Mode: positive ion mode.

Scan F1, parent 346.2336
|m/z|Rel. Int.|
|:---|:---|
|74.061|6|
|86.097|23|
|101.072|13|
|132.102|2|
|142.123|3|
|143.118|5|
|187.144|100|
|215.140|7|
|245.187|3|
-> Tentatively Thr-Ile-Leu, CCC(C)C(NC(=O)C(N)C(C)O)C(=O)NC(CC(C)C)C(=O)O or a related isomer (C16H31N3O5, [M+H]+). tR 10.1 min.
Assigned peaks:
- 74.061 C3H8NO+
- 86.097 C5H12N+
- 101.072 C4H9N2O+
- 143.118 C7H15N2O+
- 187.144 C9H19N2O2+
- 215.140 C10H19N2O3+
Structure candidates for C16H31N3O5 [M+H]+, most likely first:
- 0.04 Thr-Ile-Leu, CCC(C)C(NC(=O)C(N)C(C)O)C(=O)NC(CC(C)C)C(=O)O
- 0.04 Thr-Ile-Ile, CCC(C)C(NC(=O)C(NC(=O)C(N)C(C)O)C(C)CC)C(=O)O
- 0.04 Thr-Leu-Leu, CC(C)CC(NC(=O)C(CC(C)C)NC(=O)C(N)C(C)O)C(=O)O
- 0.04 Thr-Leu-Ile, CCC(C)C(NC(=O)C(CC(C)C)NC(=O)C(N)C(C)O)C(=O)O
- 0.84 other

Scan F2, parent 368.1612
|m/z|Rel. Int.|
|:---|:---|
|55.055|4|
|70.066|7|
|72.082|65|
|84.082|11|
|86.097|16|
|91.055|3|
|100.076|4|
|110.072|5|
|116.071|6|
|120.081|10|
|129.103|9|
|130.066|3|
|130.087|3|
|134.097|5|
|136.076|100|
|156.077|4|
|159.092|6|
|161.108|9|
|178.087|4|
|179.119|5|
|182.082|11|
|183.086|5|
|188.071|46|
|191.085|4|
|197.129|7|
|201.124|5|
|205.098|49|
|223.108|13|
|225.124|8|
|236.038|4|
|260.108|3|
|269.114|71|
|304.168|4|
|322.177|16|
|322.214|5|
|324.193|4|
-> Tentatively YW dipeptide, NC(Cc1ccc(O)cc1)C(=O)NC(Cc1c[nH]c2ccccc12)C(=O)O or a related isomer (C20H21N3O4, [M+H]+). tR 10.1 min.
Assigned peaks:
- 55.055 C4H7+
- 70.066 C4H8N+
- 72.082 C4H10N+
- 84.082 C5H10N+
- 86.097 C5H12N+
- 100.076 C5H10NO+
- 110.072 C5H8N3+
- 116.071 C5H10NO2+
- 120.081 C8H10N+
- 129.103 C6H13N2O+
- 134.097 C9H12N+
- 136.076 C8H10NO+
- 156.077 C6H10N3O2+
- 159.092 C10H11N2+
- 161.108 C10H13N2+
- 178.087 C10H12NO2+
- 179.119 C10H15N2O+
- 182.082 C9H12NO3+
- 188.071 C11H10NO2+
- 197.129 C10H17N2O2+
- 205.098 C11H13N2O2+
- 223.108 C11H15N2O3+
- 225.124 C11H17N2O3+
Structure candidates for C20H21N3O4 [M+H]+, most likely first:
- 0.30 YW dipeptide, NC(Cc1ccc(O)cc1)C(=O)NC(Cc1c[nH]c2ccccc12)C(=O)O
- 0.03 NC(Cc1ccc(O)cc1)C(=O)OC(=O)C(N)Cc1c[nH]c2ccccc12
- 0.67 other

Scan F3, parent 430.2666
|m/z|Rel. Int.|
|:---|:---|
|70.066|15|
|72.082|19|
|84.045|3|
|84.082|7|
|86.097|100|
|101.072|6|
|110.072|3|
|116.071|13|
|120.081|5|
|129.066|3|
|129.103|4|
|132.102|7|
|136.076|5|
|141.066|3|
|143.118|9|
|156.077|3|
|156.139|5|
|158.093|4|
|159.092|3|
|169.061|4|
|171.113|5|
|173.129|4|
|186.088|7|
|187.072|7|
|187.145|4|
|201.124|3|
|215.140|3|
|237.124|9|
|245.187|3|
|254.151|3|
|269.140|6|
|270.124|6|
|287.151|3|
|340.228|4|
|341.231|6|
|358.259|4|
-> Likely formula C19H35N5O6 ([M+H]+, ion C19H36N5O6+). tR 10.1 min.
Assigned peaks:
- 70.066 C4H8N+
- 72.082 C4H10N+
- 84.082 C5H10N+
- 86.097 C5H12N+
- 101.072 C4H9N2O+
- 116.071 C5H10NO2+
- 120.081 C8H10N+
- 132.102 C6H14NO2+
- 136.076 C8H10NO+
- 143.118 C7H15N2O+
- 156.139 C9H18NO+
- 158.093 C6H12N3O2+
- 171.113 C8H15N2O2+
- 173.129 C8H17N2O2+
- 186.088 C7H12N3O3+
- 187.072 C7H11N2O4+
- 187.145 C9H19N2O2+
- 237.124 C12H17N2O3+
- 269.140 C14H21O5+

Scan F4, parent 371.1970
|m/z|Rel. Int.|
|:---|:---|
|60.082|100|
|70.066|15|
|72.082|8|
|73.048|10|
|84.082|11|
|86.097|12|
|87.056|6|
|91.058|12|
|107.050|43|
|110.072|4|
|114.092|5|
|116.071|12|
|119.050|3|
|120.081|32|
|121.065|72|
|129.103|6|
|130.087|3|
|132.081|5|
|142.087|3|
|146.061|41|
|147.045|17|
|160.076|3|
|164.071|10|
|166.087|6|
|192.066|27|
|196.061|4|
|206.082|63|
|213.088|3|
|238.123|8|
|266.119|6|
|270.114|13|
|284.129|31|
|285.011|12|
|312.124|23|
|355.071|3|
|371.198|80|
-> Likely formula C21H27N2O4 ([M]+, ion C21H27N2O4+). Likely class: Carboxylic acids and derivatives. tR 10.1 min.
Assigned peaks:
- 60.082 C3H10N+
- 70.066 C4H8N+
- 72.082 C4H10N+
- 84.082 C5H10N+
- 86.097 C5H12N+
- 87.056 C3H7N2O+
- 107.050 C7H7O+
- 114.092 C6H12NO+
- 116.071 C5H10NO2+
- 120.081 C8H10N+
- 121.065 C8H9O+
- 129.103 C6H13N2O+
- 132.081 C9H10N+
- 146.061 C9H8NO+
- 147.045 C9H7O2+
- 164.071 C9H10NO2+
- 166.087 C9H12NO2+
- 192.066 C10H10NO3+
- 206.082 C11H12NO3+
- 238.123 C16H16NO+
- 266.119 C17H16NO2+
- 270.114 C16H16NO3+
- 284.129 C17H18NO3+ loss of C4H9NO
- 312.124 C18H18NO4+ loss of C3H9N
- 371.198 C21H27N2O4+ precursor
Structure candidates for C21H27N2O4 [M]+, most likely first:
- 0.22 C[N+](C)(C)C(Cc1ccc(O)cc1)C(=O)NC(Cc1ccccc1)C(=O)O (in silico)
- 0.78 other

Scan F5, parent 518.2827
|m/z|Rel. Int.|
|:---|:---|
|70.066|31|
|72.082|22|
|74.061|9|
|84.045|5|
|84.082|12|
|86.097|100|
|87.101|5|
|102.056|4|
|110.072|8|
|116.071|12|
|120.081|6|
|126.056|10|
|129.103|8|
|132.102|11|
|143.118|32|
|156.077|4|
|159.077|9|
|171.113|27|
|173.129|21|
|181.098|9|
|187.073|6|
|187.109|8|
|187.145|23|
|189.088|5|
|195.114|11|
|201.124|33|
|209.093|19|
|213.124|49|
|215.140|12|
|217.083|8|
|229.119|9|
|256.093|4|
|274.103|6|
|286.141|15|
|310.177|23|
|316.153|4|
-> Likely formula C22H39N5O9 ([M+H]+, ion C22H40N5O9+). A better scan would help confirm this. tR 10.1 min.
Assigned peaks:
- 70.066 C4H8N+
- 72.082 C4H10N+
- 74.061 C3H8NO+
- 84.045 C4H6NO+
- 84.082 C5H10N+
- 86.097 C5H12N+
- 102.056 C4H8NO2+
- 110.072 C5H8N3+
- 116.071 C5H10NO2+
- 120.081 C8H10N+
- 126.056 C6H8NO2+
- 129.103 C6H13N2O+
- 132.102 C6H14NO2+
- 143.118 C7H15N2O+
- 156.077 C6H10N3O2+
- 159.077 C6H11N2O3+
- 171.113 C8H15N2O2+
- 173.129 C8H17N2O2+
- 181.098 C9H13N2O2+
- 187.073 C7H11N2O4+
- 187.109 C8H15N2O3+
- 187.145 C9H19N2O2+
- 189.088 C7H13N2O4+
- 195.114 C10H15N2O2+
- 201.124 C9H17N2O3+
- 209.093 C10H13N2O3+
- 213.124 C10H17N2O3+
- 215.140 C10H19N2O3+
- 217.083 C8H13N2O5+
- 229.119 C10H17N2O4+
- 256.093 C10H14N3O5+
- 286.141 C12H20N3O5+
- 310.177 C15H24N3O4+
- 316.153 C13H22N3O6+

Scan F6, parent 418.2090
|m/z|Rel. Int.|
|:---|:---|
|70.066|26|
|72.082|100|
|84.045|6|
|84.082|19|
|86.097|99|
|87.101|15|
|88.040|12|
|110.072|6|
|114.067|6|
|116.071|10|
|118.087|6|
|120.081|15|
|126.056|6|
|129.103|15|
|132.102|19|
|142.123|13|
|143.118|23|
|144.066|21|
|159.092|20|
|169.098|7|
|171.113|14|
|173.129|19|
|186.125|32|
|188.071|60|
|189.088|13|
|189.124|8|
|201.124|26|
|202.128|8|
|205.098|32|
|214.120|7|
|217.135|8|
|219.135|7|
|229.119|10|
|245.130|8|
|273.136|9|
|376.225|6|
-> Tentatively CC(C)C(NC(=O)C(N)CC(N)=O)C(=O)NC(Cc1c[nH]c2ccccc12)C(=O)O or a related isomer (C20H27N5O5, [M+H]+). tR 10.1 min.
Assigned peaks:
- 70.066 C4H8N+
- 72.082 C4H10N+
- 84.045 C4H6NO+
- 84.082 C5H10N+
- 86.097 C5H12N+
- 88.040 C3H6NO2+
- 110.072 C5H8N3+
- 114.067 C4H8N3O+
- 116.071 C5H10NO2+
- 118.087 C5H12NO2+
- 120.081 C8H10N+
- 126.056 C6H8NO2+
- 129.103 C6H13N2O+
- 132.102 C6H14NO2+
- 142.123 C8H16NO+
- 143.118 C7H15N2O+
- 144.066 C6H10NO3+
- 159.092 C10H11N2+
- 169.098 C8H13N2O2+
- 171.113 C8H15N2O2+
- 173.129 C8H17N2O2+
- 186.125 C8H16N3O2+
- 188.071 C11H10NO2+
- 189.088 C7H13N2O4+
- 189.124 C8H17N2O3+
- 201.124 C9H17N2O3+
- 205.098 C11H13N2O2+
- 214.120 C9H16N3O3+
- 217.135 C13H17N2O+
- 219.135 C9H19N2O4+
- 229.119 C10H17N2O4+
- 245.130 C14H17N2O2+
- 273.136 C14H17N4O2+
Structure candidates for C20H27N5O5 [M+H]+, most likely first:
- 0.35 CC(C)C(NC(=O)C(N)CC(N)=O)C(=O)NC(Cc1c[nH]c2ccccc12)C(=O)O
- 0.65 other

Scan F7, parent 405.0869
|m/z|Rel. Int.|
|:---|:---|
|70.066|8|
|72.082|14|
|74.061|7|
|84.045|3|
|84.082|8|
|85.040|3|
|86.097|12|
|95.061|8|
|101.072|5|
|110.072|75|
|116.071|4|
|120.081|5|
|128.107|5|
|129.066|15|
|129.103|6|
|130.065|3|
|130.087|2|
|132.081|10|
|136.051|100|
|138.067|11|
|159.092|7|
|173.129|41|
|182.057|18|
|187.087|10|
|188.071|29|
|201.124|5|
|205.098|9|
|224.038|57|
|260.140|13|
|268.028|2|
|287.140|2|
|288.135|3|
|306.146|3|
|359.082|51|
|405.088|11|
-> Candidate ion formulas, none certain: C17H17N4O6S+ (96% of fragment height). Mass differences fit CH2O2 to 359.082. Fragments with one fitting formula: 159.092 C10H11N2+, 138.067 C6H8N3O+, 132.081 C9H10N+, 129.103 C6H13N2O+, 129.066 C5H9N2O2+, 110.072 C5H8N3+, 95.061 C5H7N2+, 86.097 C5H12N+, 84.082 C5H10N+, 74.061 C3H8NO+, 72.082 C4H10N+, 70.066 C4H8N+. Commonly read as 110.072 (histidine immonium), though other structures fit. tR 10.1 min.

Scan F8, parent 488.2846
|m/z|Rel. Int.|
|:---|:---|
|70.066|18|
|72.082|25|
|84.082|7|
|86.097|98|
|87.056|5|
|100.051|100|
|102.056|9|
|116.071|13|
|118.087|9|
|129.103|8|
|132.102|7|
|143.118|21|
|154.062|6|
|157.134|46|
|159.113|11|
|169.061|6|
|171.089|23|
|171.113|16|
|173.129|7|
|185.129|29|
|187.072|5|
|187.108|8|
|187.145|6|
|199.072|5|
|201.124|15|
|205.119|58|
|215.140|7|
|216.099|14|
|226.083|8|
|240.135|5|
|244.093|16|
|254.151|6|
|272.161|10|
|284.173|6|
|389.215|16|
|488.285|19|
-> Fragments with one fitting formula: 171.089 C6H11N4O2+, 169.061 C7H9N2O3+, 154.062 C6H8N3O2+, 129.103 C6H13N2O+, 118.087 C5H12NO2+, 116.071 C5H10NO2+, 102.056 C4H8NO2+, 100.051 C3H6N3O+, 87.056 C3H7N2O+, 86.097 C5H12N+, 84.082 C5H10N+, 72.082 C4H10N+, 70.066 C4H8N+. Commonly read as 86.097 (leucine or isoleucine immonium), 70.066 (proline immonium), though other structures fit. tR 10.1 min.

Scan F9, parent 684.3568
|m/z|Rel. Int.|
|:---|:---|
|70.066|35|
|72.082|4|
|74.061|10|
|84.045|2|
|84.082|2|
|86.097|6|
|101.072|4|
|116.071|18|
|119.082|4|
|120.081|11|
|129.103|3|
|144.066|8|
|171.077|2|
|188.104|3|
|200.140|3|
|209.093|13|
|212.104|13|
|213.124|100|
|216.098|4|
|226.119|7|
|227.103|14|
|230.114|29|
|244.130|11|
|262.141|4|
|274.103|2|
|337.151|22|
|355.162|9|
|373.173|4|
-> Likely formula C30H49N7O11 ([M+H]+, ion C30H50N7O11+). tR 10.1 min.
Assigned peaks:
- 70.066 C4H8N+
- 72.082 C4H10N+
- 74.061 C3H8NO+
- 86.097 C5H12N+
- 101.072 C4H9N2O+
- 116.071 C5H10NO2+
- 120.081 C8H10N+
- 144.066 C6H10NO3+
- 209.093 C10H13N2O3+
- 212.104 C9H14N3O3+
- 213.124 C10H17N2O3+
- 216.098 C8H14N3O4+
- 226.119 C10H16N3O3+
- 227.103 C10H15N2O4+
- 230.114 C9H16N3O4+
- 244.130 C10H18N3O4+
- 262.141 C10H20N3O5+
Structure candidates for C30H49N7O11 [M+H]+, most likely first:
- 0.20 CC(=O)NC(C(=O)NC(C(=O)NC(CCC(N)=O)C(=O)NC(C(=O)N1CCCC1C(=O)N1CCCC1C(=O)O)C(C)C)C(C)O)C(C)O (in silico)
- 0.80 other

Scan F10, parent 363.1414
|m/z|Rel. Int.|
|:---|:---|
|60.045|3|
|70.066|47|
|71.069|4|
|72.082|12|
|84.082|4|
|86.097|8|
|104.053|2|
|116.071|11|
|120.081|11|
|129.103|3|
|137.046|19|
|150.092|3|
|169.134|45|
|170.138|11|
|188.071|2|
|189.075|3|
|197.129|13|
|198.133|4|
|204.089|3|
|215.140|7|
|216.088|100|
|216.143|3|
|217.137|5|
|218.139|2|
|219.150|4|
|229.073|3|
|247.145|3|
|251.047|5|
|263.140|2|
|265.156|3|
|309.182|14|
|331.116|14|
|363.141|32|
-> Candidate ion formulas, none certain: C14H23N2O9+ (73% of fragment height); C15H27N2O4S2+ (82% of fragment height). Mass differences fit CH4O to 331.116. Fragments with one fitting formula: 120.081 C8H10N+, 116.071 C5H10NO2+, 86.097 C5H12N+, 72.082 C4H10N+, 70.066 C4H8N+. Commonly read as 70.066 (proline immonium), though other structures fit. tR 10.1 min.

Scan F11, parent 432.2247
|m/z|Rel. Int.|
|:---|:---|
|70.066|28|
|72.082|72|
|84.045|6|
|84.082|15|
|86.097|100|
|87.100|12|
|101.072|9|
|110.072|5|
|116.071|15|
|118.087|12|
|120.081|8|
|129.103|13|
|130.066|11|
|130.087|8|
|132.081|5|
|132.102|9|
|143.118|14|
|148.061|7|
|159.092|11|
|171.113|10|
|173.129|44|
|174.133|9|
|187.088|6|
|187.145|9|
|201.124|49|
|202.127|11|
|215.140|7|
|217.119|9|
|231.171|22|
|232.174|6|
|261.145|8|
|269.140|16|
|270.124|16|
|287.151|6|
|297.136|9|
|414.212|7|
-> Tentative composition C21H30N5O5+. tR 10.1 min.
Assigned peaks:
- 70.066 C4H8N+
- 72.082 C4H10N+
- 84.045 C4H6NO+
- 84.082 C5H10N+
- 86.097 C5H12N+
- 101.072 C4H9N2O+
- 110.072 C5H8N3+
- 116.071 C5H10NO2+
- 118.087 C5H12NO2+
- 120.081 C8H10N+
- 129.103 C6H13N2O+
- 130.066 C9H8N+
- 130.087 C6H12NO2+
- 132.081 C9H10N+
- 132.102 C6H14NO2+
- 143.118 C7H15N2O+
- 148.061 C5H10NO4+
- 159.092 C10H11N2+
- 171.113 C8H15N2O2+
- 173.129 C8H17N2O2+
- 187.088 C11H11N2O+
- 187.145 C9H19N2O2+
- 201.124 C9H17N2O3+
- 215.140 C10H19N2O3+
- 217.119 C9H17N2O4+
- 231.171 C11H23N2O3+
- 261.145 C11H21N2O5+
- 287.151 C15H19N4O2+
- 297.136 C16H17N4O2+

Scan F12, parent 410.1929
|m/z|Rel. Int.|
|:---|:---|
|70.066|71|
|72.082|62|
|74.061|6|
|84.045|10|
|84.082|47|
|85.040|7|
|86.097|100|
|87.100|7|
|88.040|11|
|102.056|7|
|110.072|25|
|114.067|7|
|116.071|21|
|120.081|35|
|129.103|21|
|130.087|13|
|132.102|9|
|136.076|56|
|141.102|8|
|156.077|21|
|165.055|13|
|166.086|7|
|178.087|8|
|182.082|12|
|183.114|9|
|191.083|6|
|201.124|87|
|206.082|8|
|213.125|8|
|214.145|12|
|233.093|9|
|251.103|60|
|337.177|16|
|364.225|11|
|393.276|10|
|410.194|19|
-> Tentatively Asp-Leu-Tyr, CC(C)CC(NC(=O)C(N)CC(=O)O)C(=O)NC(Cc1ccc(O)cc1)C(=O)O or a related isomer (C19H27N3O7, [M+H]+). Likely class: Polypeptides. tR 10.1 min.
Assigned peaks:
- 70.066 C4H8N+
- 72.082 C4H10N+
- 74.061 C3H8NO+
- 84.045 C4H6NO+
- 84.082 C5H10N+
- 85.040 C3H5N2O+
- 86.097 C5H12N+
- 88.040 C3H6NO2+
- 102.056 C4H8NO2+
- 110.072 C5H8N3+
- 114.067 C4H8N3O+
- 116.071 C5H10NO2+
- 120.081 C8H10N+
- 129.103 C6H13N2O+
- 130.087 C6H12NO2+
- 132.102 C6H14NO2+
- 136.076 C8H10NO+
- 141.102 C7H13N2O+
- 156.077 C6H10N3O2+
- 165.055 C9H9O3+
- 166.086 C9H12NO2+
- 178.087 C10H12NO2+
- 182.082 C9H12NO3+
- 183.114 C9H15N2O2+
- 191.083 C10H11N2O2+
- 201.124 C9H17N2O3+
- 206.082 C11H12NO3+
- 213.125 C10H17N2O3+
- 214.145 C11H20NO3+
- 233.093 C12H13N2O3+
- 251.103 C12H15N2O4+
- 337.177 C17H25N2O5+ loss of C2H3NO2
- 410.194 C19H28N3O7+ precursor

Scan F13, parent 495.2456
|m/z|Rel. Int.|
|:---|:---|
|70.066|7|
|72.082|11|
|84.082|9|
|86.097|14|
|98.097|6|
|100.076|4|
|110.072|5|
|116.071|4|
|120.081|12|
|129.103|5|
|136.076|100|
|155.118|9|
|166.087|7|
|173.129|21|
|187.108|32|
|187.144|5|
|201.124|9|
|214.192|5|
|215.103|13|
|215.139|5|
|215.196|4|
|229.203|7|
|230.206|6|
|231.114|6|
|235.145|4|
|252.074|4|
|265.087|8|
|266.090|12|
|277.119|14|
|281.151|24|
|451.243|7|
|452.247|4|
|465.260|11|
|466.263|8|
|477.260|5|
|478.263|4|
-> Fragments with one fitting formula: 120.081 C8H10N+, 110.072 C5H8N3+, 98.097 C6H12N+, 86.097 C5H12N+, 84.082 C5H10N+, 72.082 C4H10N+, 70.066 C4H8N+. tR 10.1 min.

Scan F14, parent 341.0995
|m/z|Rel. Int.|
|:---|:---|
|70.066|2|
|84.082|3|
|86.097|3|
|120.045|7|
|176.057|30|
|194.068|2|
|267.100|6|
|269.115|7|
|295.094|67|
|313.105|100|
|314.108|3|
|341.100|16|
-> [M+H]+ of C15H12N6O4; best candidate, uncertain: Nc1nc2ncc(CN(C=O)c3ccc(C(=O)O)cc3)nc2c(=O)[nH]1. tR 10.1 min.
Assigned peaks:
- 120.045 C7H6NO+
- 176.057 C7H6N5O+
- 267.100 C13H11N6O+ loss of C2H2O3
- 269.115 C13H13N6O+ loss of C2O3
- 295.094 C14H11N6O2+ loss of CH2O2
- 313.105 C14H13N6O3+ loss of CO
- 341.100 C15H13N6O4+ precursor
Structure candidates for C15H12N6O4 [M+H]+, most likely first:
- 0.55 Nc1nc2ncc(CN(C=O)c3ccc(C(=O)O)cc3)nc2c(=O)[nH]1
- 0.05 Nc1nc2ncc(CNc3ccc(C(=O)C(=O)O)cc3)nc2c(=O)[nH]1
- 0.40 other

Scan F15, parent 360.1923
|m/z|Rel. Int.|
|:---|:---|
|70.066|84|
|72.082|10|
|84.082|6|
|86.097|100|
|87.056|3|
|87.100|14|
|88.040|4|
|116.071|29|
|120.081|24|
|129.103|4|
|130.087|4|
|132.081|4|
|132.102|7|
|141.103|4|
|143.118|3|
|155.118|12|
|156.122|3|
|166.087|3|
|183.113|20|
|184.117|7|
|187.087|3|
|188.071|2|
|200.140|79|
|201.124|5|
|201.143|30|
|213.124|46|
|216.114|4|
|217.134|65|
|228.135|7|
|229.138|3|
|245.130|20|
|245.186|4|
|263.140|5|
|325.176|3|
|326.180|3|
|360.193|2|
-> Tentatively Phe-Pro-Pro, NC(Cc1ccccc1)C(=O)N1CCCC1C(=O)N1CCCC1C(=O)O or a related isomer (C19H25N3O4, [M+H]+). Likely class: Polypeptides. tR 10.1 min.
Assigned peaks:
- 70.066 C4H8N+
- 72.082 C4H10N+
- 84.082 C5H10N+
- 86.097 C5H12N+
- 88.040 C3H6NO2+
- 116.071 C5H10NO2+
- 120.081 C8H10N+
- 129.103 C6H13N2O+
- 132.102 C6H14NO2+
- 141.103 C7H13N2O+
- 155.118 C8H15N2O+
- 183.113 C9H15N2O2+
- 200.140 C9H18N3O2+
- 201.124 C9H17N2O3+
- 213.124 C10H17N2O3+
- 217.134 C13H17N2O+
- 228.135 C10H18N3O3+
- 245.130 C14H17N2O2+
- 263.140 C14H19N2O3+ loss of C5H7NO
- 360.193 C19H26N3O4+ precursor
Structure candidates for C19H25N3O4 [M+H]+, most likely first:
- 0.67 Phe-Pro-Pro, NC(Cc1ccccc1)C(=O)N1CCCC1C(=O)N1CCCC1C(=O)O
- 0.33 other

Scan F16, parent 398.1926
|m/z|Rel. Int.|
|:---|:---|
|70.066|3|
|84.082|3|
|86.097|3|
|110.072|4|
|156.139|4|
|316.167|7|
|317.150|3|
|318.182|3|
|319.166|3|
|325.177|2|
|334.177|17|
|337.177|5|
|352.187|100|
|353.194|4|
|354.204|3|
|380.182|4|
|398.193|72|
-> Tentative composition C18H28N3O7+. tR 10.1 min.
Assigned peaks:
- 316.167 C17H22N3O3+ loss of CH6O4
- 334.177 C17H24N3O4+ loss of CH2O2 + H2O
- 337.177 C17H25N2O5+ loss of CH3NO2
- 352.187 C17H26N3O5+ loss of CH2O2
- 398.193 C18H28N3O7+ precursor

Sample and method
Source: Mus musculus
MS platform: Q-Exactive
Study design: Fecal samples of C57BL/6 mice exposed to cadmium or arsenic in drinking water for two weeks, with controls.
Method: nanoLC Q-Exactive positive DDA
Material: feces
Time: 2 weeks exposure
Strain: C57BL/6
Medium: drinking water
Data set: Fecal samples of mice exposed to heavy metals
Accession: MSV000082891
